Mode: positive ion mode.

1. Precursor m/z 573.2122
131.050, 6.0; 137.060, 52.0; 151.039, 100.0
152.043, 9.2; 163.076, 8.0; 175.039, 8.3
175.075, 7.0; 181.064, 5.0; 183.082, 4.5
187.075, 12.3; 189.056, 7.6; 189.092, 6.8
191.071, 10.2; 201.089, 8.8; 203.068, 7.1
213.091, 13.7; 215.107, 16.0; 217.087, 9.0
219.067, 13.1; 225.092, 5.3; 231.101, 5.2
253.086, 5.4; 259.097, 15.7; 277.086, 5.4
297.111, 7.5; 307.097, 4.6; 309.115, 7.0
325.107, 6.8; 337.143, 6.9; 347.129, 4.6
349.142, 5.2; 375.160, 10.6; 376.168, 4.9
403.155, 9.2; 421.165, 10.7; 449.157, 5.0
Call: Best ion formula, uncertain: C33H33O9+. Elutes at 3.4 min.
Peaks: 131.050 = C9H7O+; 137.060 = C8H9O2+; 151.039 = C8H7O3+; 163.076 = C10H11O2+; 175.039 = C10H7O3+; 187.075 = C12H11O2+; 189.056 = C11H9O3+; 191.071 = C11H11O3+; 213.091 = C14H13O2+; 215.107 = C14H15O2+; 217.087 = C13H13O3+; 225.092 = C15H13O2+; 231.101 = C14H15O3+; 253.086 = C16H13O3+; 259.097 = C15H15O4+; 277.086 = C18H13O3+; 307.097 = C19H15O4+; 325.107 = C19H17O5+; 337.143 = C21H21O4+; 347.129 = C22H19O4+; 375.160 = C24H23O4+; 403.155 = C25H23O5+; 421.165 = C25H25O6+

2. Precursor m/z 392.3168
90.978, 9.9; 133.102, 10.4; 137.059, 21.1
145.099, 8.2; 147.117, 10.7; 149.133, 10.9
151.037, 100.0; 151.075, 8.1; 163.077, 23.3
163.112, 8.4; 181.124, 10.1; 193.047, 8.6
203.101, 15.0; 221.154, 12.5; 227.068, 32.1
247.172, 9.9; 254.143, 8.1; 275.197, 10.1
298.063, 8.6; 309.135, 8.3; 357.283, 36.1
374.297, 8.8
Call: Composition C24H42NO3+; not identified further. A better scan would help confirm this. Some main peaks are unassigned, so the spectrum may be mixed. Elutes at 3.3 min.

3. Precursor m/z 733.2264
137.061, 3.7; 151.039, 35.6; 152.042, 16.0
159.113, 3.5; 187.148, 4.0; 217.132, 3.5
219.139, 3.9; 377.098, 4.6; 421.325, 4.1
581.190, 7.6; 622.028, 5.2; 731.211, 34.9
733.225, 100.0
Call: Best ion formula, uncertain: C40H38NaO12+. Another ion of the same compound would help confirm this. Elutes at 3.4 min.

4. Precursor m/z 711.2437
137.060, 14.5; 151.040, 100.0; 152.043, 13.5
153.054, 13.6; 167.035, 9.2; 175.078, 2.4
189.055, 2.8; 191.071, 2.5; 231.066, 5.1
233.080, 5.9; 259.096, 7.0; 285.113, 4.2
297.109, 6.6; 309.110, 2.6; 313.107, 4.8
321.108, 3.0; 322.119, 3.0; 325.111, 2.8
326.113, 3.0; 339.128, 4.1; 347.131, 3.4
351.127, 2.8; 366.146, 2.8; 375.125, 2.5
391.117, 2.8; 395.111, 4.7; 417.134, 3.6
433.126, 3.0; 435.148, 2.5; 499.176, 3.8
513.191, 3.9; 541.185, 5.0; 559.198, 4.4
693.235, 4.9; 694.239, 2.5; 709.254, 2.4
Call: Best ion formula, uncertain: C40H39O12+. Elutes at 3.3 min.
Peaks: 137.060 = C8H9O2+; 151.040 = C8H7O3+; 231.066 = C13H11O4+; 233.080 = C13H13O4+; 259.096 = C15H15O4+; 285.113 = C17H17O4+; 313.107 = C18H17O5+; 541.185 = C32H29O8+; 559.198 = C32H31O9+; 693.235 = C40H37O11+ loss of H2O

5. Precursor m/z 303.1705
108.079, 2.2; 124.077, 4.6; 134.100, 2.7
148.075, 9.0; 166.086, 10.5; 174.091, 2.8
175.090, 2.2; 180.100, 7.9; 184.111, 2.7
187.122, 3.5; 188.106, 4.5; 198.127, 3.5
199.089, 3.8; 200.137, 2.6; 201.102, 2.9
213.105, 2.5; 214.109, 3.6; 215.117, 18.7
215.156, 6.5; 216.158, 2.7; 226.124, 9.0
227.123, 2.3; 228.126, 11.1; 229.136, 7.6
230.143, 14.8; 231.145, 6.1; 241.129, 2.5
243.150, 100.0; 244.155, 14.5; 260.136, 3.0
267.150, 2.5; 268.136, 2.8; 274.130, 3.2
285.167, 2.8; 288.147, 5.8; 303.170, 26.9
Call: [M+H]+ of C17H22N2O3; a weak lead is CCC1=C(C)C(=O)NC1=Cc1[nH]c(C)c(CCC(=O)O)c1C or something close to it. Class: Tetrapyrroles and derivatives. A better scan would help confirm this. Elutes at 3.3 min.
Peaks: 166.086 = C9H12NO2+; 226.124 = C15H16NO+ loss of C2H7NO2; 228.126 = C14H16N2O+•; 243.150 = C15H19N2O+ loss of C2H4O2; 303.170 = precursor
Chance of each structure for C17H22N2O3 [M+H]+: CCC1=C(C)C(=O)NC1=Cc1[nH]c(C)c(CCC(=O)O)c1C, p=26%; CCC1=C(CC)C(=Cc2[nH]cc(CCC(=O)O)c2C)NC1=O, p=4%; CCC1=C(C)C(=O)NC1=Cc1cc(C)c(CCCC(=O)O)[nH]1, p=4%; something else, p=66%

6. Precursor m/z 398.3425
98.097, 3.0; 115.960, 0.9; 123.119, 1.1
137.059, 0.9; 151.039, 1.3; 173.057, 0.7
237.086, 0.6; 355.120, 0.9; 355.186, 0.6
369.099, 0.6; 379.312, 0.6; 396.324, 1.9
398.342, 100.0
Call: Composition C27H44NO+; not identified further. A better scan would help confirm this. Elutes at 3.4 min.

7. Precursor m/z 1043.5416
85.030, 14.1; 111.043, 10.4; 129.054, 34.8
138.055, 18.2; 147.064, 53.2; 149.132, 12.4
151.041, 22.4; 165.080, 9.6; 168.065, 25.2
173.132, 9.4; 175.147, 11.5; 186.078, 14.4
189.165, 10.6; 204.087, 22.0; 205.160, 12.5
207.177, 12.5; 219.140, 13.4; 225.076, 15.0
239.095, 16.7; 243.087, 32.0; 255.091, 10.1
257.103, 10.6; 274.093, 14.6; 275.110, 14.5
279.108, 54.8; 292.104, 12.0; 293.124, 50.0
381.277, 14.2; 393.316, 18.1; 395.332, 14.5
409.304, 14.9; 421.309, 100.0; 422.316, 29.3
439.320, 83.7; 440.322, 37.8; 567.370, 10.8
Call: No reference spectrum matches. No formula scored well. Fragments with one fitting formula: 173.132 C13H17+, 149.132 C11H17+, 138.055 C7H8NO2+. Elutes at 3.4 min.

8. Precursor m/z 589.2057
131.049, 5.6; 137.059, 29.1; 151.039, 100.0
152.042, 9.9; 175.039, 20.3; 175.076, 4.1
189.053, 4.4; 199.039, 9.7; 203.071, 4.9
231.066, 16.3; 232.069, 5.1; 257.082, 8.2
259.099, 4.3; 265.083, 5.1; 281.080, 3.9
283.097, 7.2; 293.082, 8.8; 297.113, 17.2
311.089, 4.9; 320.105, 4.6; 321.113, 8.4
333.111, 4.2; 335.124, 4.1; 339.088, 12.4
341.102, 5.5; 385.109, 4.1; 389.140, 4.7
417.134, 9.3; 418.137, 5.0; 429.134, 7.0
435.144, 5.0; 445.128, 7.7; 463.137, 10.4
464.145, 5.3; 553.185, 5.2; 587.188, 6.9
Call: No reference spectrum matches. Ranked ion formulas (unconfirmed): C31H34NaO10+ (88% of fragment height). Elutes at 3.3 min.
